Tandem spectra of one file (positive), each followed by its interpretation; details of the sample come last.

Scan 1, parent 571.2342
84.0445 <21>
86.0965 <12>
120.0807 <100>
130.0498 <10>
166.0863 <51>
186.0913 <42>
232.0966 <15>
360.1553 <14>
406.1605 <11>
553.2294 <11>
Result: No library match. No confident formula. Small ions: 130.0498 C5H8NO3+, 120.0807 C8H10N+, 86.0965 C5H12N+, 84.0445 C4H6NO+. Often a marker: 120.0807 (phenylalanine immonium), 84.0445 (glutamate or glutamine fragment); isomers are possible. Elutes at 2.8 min.

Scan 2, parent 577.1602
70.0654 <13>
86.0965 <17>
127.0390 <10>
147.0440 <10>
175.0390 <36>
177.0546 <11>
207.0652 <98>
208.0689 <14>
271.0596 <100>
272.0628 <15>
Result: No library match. No confident formula. Small ions: 86.0965 C5H12N+, 70.0654 C4H8N+. Elutes at 3.0 min.

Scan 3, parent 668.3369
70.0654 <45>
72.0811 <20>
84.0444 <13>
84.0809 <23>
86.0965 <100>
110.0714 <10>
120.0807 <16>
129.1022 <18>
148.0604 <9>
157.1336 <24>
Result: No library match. No confident formula. Small ions: 157.1336 C8H17N2O+, 120.0807 C8H10N+, 86.0965 C5H12N+, 84.0809 C5H10N+, 84.0444 C4H6NO+, 72.0811 C4H10N+, 70.0654 C4H8N+. Often a marker: 120.0807 (phenylalanine immonium), 86.0965 (leucine or isoleucine immonium), 84.0809 (lysine or pipecolate immonium); isomers are possible. Elutes at 2.5 min.

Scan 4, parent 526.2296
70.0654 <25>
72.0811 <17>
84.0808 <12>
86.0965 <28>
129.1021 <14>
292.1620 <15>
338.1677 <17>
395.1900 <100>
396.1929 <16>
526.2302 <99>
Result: Best ion formula, uncertain: C21H37N5NaO7S+. Elutes at 2.7 min.
Peak formulas, by exact mass: m/z 70.0654 C4H8N+; m/z 72.0811 C4H10N+; m/z 84.0808 C5H10N+; m/z 86.0965 C5H12N+; m/z 129.1021 C6H13N2O+; m/z 395.1900 C16H28N4NaO6+; m/z 526.2302 C21H37N5NaO7S+ (precursor)

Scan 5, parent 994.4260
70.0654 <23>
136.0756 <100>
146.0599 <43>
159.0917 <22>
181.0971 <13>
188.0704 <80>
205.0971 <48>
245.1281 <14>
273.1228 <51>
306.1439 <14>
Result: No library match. No confident formula. Small ions: 159.0917 C10H11N2+, 70.0654 C4H8N+. Often a marker: 159.0917 (tryptophan immonium), 70.0654 (proline immonium); isomers are possible. Elutes at 3.1 min.

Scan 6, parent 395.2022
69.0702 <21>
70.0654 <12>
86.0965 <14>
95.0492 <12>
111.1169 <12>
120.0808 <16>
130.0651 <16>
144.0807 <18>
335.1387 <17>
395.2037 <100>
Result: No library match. No confident formula. Small ions: 144.0807 C10H10N+, 130.0651 C9H8N+, 120.0808 C8H10N+, 111.1169 C8H15+, 95.0492 C6H7O+, 86.0965 C5H12N+, 70.0654 C4H8N+, 69.0702 C5H9+. Often a marker: 130.0651 (indole methylene), 120.0808 (phenylalanine immonium), 86.0965 (leucine or isoleucine immonium); isomers are possible. Elutes at 2.7 min.

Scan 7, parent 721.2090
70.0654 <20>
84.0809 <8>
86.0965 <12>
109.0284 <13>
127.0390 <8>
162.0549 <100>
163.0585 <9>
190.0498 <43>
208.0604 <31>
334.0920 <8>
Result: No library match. No confident formula. Small ions: 127.0390 C6H7O3+, 86.0965 C5H12N+, 84.0809 C5H10N+, 70.0654 C4H8N+. Often a marker: 70.0654 (proline immonium); isomers are possible. Elutes at 2.3 min.

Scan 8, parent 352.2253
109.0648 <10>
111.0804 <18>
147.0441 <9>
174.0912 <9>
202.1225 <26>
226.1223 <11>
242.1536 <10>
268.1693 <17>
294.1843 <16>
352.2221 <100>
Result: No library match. Tentative formulas, best first: C23H30NO2+ (91% of fragment height). Elutes at 3.4 min.

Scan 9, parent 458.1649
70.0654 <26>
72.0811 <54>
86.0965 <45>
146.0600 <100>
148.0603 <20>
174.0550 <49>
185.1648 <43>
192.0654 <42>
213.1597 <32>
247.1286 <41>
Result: Best ion formula, uncertain: C20H28NO11+. Elutes at 1.7 min.
Peak formulas, by exact mass: m/z 70.0654 C4H8N+; m/z 72.0811 C4H10N+; m/z 86.0965 C5H12N+; m/z 146.0600 C9H8NO+; m/z 148.0603 C5H10NO4+; m/z 174.0550 C10H8NO2+; m/z 192.0654 C10H10NO3+

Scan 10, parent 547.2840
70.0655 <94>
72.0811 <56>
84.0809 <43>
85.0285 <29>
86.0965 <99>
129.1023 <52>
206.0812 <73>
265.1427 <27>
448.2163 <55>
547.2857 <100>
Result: Best ion formula, uncertain: C24H40N6NaO7+. Another ion of the same compound would help confirm this. Elutes at 2.0 min.
Peak formulas, by exact mass: m/z 70.0655 C4H8N+; m/z 72.0811 C4H10N+; m/z 84.0809 C5H10N+; m/z 85.0285 C4H5O2+; m/z 86.0965 C5H12N+; m/z 129.1023 C6H13N2O+; m/z 206.0812 C11H12NO3+; m/z 448.2163 C19H31N5NaO6+ (loss of C5H9NO); m/z 547.2857 C24H40N6NaO7+ (precursor)

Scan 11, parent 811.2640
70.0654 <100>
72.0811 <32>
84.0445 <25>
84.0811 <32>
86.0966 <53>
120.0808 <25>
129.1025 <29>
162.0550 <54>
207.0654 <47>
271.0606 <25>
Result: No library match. No confident formula. Small ions: 129.1025 C6H13N2O+, 120.0808 C8H10N+, 86.0966 C5H12N+, 84.0811 C5H10N+, 84.0445 C4H6NO+, 72.0811 C4H10N+, 70.0654 C4H8N+. Often a marker: 120.0808 (phenylalanine immonium), 86.0966 (leucine or isoleucine immonium), 84.0811 (lysine or pipecolate immonium); isomers are possible. Elutes at 2.9 min.

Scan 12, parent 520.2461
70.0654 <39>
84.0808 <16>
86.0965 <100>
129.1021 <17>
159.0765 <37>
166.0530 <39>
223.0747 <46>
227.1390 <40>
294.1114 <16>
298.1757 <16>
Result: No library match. No confident formula. Small ions: 159.0765 C6H11N2O3+, 86.0965 C5H12N+, 84.0808 C5H10N+, 70.0654 C4H8N+. Often a marker: 86.0965 (leucine or isoleucine immonium), 84.0808 (lysine or pipecolate immonium), 70.0654 (proline immonium); isomers are possible. Elutes at 1.8 min.

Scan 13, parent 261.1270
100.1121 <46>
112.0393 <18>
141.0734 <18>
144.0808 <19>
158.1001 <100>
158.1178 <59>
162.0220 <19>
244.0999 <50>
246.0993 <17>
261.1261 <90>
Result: [M+H]+ of C11H20N2O3S; a weak lead is 2-[(2-pentyl-1,3-thiazolidine-4-carbonyl)amino]acetic acid, CCCCCC1NC(C(=O)NCC(=O)O)CS1 or something close to it. Likely class: Carboxylic acids and derivatives. Elutes at 2.8 min.
Chance of each structure for C11H20N2O3S [M+H]+: 2-[(2-pentyl-1,3-thiazolidine-4-carbonyl)amino]acetic acid, CCCCCC1NC(C(=O)NCC(=O)O)CS1 0.65; not listed 0.35
Peak formulas, by exact mass: m/z 100.1121 C6H14N+; m/z 112.0393 C5H6NO2+; m/z 141.0734 C8H13S+; m/z 144.0808 C10H10N+; m/z 158.1001 C8H16NS+; m/z 158.1178 C8H16NO2+; m/z 162.0220 C5H8NO3S+ (loss of C6H13N); m/z 244.0999 C11H18NO3S+ (loss of NH3); m/z 261.1261 C11H21N2O3S+ (precursor)

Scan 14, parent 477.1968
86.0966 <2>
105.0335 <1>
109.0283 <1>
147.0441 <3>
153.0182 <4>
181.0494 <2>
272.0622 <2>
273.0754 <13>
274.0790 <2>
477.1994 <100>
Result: C25H30N2NaO6+; most likely C25H30N2O6 as [M+Na]+. No structure assigned. Likely class: Cinnamic acids and derivatives. Another ion of the same compound would help confirm this. Elutes at 3.3 min.
Peak formulas, by exact mass: m/z 86.0966 C5H12N+; m/z 105.0335 C7H5O+; m/z 109.0283 C6H5O2+; m/z 147.0441 C9H7O2+; m/z 153.0182 C7H5O4+; m/z 181.0494 C9H9O4+; m/z 273.0754 C15H13O5+; m/z 477.1994 C25H30N2NaO6+ (precursor)

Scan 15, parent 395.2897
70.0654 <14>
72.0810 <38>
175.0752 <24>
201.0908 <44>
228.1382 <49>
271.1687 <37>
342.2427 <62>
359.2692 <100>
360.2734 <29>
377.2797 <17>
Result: C22H39N2O4+; most likely C22H38N2O4 as [M+H]+. No structure assigned. Elutes at 3.1 min.
Peak formulas, by exact mass: m/z 70.0654 C4H8N+; m/z 72.0810 C4H10N+; m/z 175.0752 C11H11O2+; m/z 201.0908 C13H13O2+; m/z 342.2427 C22H32NO2+ (loss of 2 H2O + NH3); m/z 359.2692 C22H35N2O2+ (loss of 2 H2O); m/z 377.2797 C22H37N2O3+ (loss of H2O)

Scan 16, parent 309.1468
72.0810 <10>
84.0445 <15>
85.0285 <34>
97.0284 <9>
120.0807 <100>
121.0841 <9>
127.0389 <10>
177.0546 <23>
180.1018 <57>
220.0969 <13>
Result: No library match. Tentative formulas, best first: C12H25N2O5S+ (78% of fragment height). Small ions: 120.0807 C8H10N+, 85.0285 C4H5O2+, 84.0445 C4H6NO+, 72.0810 C4H10N+. Often a marker: 120.0807 (phenylalanine immonium), 84.0445 (glutamate or glutamine fragment); isomers are possible. Elutes at 2.2 min.

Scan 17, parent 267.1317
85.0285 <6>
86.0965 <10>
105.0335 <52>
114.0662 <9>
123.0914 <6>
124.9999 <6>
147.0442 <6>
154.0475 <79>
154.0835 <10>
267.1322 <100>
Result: Best ion formula, uncertain: C11H20N2NaO4+. Elutes at 2.0 min.
Chance of each structure for C11H20N2O4 [M+Na]+: isoleucyl-hydroxyproline, CCC(C)C(N)C(=O)N1CC(O)CC1C(=O)O 0.20; CC(C)CC(N)C(=O)N1CC(O)CC1C(=O)O 0.09; not listed 0.71
Peak formulas, by exact mass: m/z 85.0285 C4H5O2+; m/z 86.0965 C5H12N+; m/z 105.0335 C7H5O+; m/z 123.0914 C7H11N2+; m/z 147.0442 C9H7O2+; m/z 154.0475 C5H9NNaO3+; m/z 154.0835 C6H13NNaO2+; m/z 267.1322 C11H20N2NaO4+ (precursor)

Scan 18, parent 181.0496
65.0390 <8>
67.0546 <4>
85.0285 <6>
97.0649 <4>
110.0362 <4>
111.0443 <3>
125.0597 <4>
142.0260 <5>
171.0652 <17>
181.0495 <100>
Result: The ion is C9H9O4+. May be an in-source fragment. Elutes at 3.0 min.
Peak formulas, by exact mass: m/z 65.0390 C5H5+; m/z 67.0546 C5H7+; m/z 85.0285 C4H5O2+ (loss of C5H4O2); m/z 97.0649 C6H9O+ (loss of C3O3); m/z 110.0362 C6H6O2+•; m/z 111.0443 C6H7O2+ (loss of C3H2O2); m/z 125.0597 C7H9O2+ (loss of C2O2); m/z 142.0260 C6H6O4+•; m/z 181.0495 C9H9O4+ (precursor)

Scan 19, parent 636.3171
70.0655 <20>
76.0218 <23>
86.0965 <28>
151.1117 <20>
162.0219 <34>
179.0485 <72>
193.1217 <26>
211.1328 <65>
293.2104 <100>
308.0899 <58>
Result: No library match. No confident formula. Small ions: 86.0965 C5H12N+, 70.0655 C4H8N+. Often a marker: 70.0655 (proline immonium); isomers are possible. Elutes at 3.3 min.

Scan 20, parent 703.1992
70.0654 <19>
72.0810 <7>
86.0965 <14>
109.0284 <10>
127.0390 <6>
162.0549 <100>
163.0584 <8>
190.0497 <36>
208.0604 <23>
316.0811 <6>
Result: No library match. No confident formula. Small ions: 127.0390 C6H7O3+, 86.0965 C5H12N+, 72.0810 C4H10N+, 70.0654 C4H8N+. Often a marker: 70.0654 (proline immonium); isomers are possible. Elutes at 2.3 min.

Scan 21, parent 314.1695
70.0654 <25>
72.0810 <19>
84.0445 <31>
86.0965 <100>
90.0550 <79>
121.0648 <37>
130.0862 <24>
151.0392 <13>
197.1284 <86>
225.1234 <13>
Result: Best ion formula, uncertain: C14H24N3O5+. Elutes at 1.8 min.
Peak formulas, by exact mass: m/z 70.0654 C4H8N+; m/z 72.0810 C4H10N+; m/z 84.0445 C4H6NO+; m/z 86.0965 C5H12N+; m/z 90.0550 C3H8NO2+; m/z 121.0648 C8H9O+; m/z 130.0862 C6H12NO2+; m/z 151.0392 C8H7O3+; m/z 197.1284 C10H17N2O2+; m/z 225.1234 C11H17N2O3+ (loss of C3H7NO2)

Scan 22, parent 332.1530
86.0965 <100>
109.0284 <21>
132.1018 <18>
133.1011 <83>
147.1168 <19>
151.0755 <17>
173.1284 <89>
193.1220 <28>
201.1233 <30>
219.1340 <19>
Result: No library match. No confident formula. Small ions: 147.1168 C11H15+, 133.1011 C10H13+, 86.0965 C5H12N+. Often a marker: 86.0965 (leucine or isoleucine immonium); isomers are possible. Elutes at 2.3 min.

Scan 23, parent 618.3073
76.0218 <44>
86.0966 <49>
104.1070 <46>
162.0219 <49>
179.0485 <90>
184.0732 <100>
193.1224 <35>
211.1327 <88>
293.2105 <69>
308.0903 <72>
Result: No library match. Tentative formulas, best first: C33H48NO8S+ (100% of fragment height). Small ions: 104.1070 C5H14NO+, 86.0966 C5H12N+. Often a marker: 104.1070 (choline); isomers are possible. Elutes at 3.3 min.

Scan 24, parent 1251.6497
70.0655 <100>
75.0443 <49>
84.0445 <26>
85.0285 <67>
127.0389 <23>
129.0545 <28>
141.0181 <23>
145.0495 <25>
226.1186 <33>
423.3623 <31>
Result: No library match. No confident formula. Small ions: 85.0285 C4H5O2+, 84.0445 C4H6NO+, 75.0443 C3H7O2+, 70.0655 C4H8N+. Often a marker: 84.0445 (glutamate or glutamine fragment), 70.0655 (proline immonium); isomers are possible. Elutes at 3.3 min.

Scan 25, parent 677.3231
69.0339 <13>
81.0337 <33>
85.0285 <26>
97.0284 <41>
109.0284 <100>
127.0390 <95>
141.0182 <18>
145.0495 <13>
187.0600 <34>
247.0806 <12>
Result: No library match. Tentative formulas, best first: C29H49N4O14+ (100% of fragment height). Small ions: 85.0285 C4H5O2+, 81.0337 C5H5O+, 69.0339 C4H5O+. Elutes at 3.4 min.

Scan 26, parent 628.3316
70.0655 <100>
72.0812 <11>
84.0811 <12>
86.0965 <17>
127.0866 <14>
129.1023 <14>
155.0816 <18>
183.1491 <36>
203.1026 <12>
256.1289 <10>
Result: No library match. No confident formula. Small ions: 155.0816 C7H11N2O2+, 129.1023 C6H13N2O+, 86.0965 C5H12N+, 84.0811 C5H10N+, 72.0812 C4H10N+, 70.0655 C4H8N+. Often a marker: 86.0965 (leucine or isoleucine immonium), 70.0655 (proline immonium); isomers are possible. Elutes at 1.7 min.

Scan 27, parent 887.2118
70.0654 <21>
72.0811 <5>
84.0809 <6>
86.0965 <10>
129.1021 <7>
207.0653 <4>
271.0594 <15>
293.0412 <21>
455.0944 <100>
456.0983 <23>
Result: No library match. No confident formula. Small ions: 86.0965 C5H12N+, 84.0809 C5H10N+, 70.0654 C4H8N+. Often a marker: 70.0654 (proline immonium); isomers are possible. Elutes at 2.6 min.

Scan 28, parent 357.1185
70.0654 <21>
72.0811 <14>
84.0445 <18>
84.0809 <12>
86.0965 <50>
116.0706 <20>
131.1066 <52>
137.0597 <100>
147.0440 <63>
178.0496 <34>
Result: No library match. Tentative formulas, best first: C17H17N4O5+ (97% of fragment height). Small ions: 116.0706 C5H10NO2+, 86.0965 C5H12N+, 84.0809 C5H10N+, 84.0445 C4H6NO+, 72.0811 C4H10N+, 70.0654 C4H8N+. Often a marker: 86.0965 (leucine or isoleucine immonium), 84.0445 (glutamate or glutamine fragment), 70.0654 (proline immonium); isomers are possible. Elutes at 1.8 min.

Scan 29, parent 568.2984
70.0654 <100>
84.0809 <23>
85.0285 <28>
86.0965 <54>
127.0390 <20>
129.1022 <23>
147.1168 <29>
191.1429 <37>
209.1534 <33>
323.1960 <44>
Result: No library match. No confident formula. Small ions: 147.1168 C11H15+, 86.0965 C5H12N+, 85.0285 C4H5O2+, 84.0809 C5H10N+, 70.0654 C4H8N+. Often a marker: 86.0965 (leucine or isoleucine immonium), 84.0809 (lysine or pipecolate immonium), 70.0654 (proline immonium); isomers are possible. Elutes at 1.8 min.

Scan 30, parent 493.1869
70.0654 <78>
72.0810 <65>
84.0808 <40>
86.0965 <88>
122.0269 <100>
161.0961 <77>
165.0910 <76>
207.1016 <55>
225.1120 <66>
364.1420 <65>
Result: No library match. No confident formula. Small ions: 86.0965 C5H12N+, 84.0808 C5H10N+, 72.0810 C4H10N+, 70.0654 C4H8N+. Often a marker: 86.0965 (leucine or isoleucine immonium), 84.0808 (lysine or pipecolate immonium), 70.0654 (proline immonium); isomers are possible. Elutes at 2.5 min.

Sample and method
Organism: Mus musculus
Acquired on: Q Exactive
Study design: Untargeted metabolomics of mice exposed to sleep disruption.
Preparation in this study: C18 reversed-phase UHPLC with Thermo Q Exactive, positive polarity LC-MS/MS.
Treatment: sleep disruption (group not specified)
Method: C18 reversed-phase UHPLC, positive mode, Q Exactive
Strain: C57BL/6N
Project: ONR MouseStudy
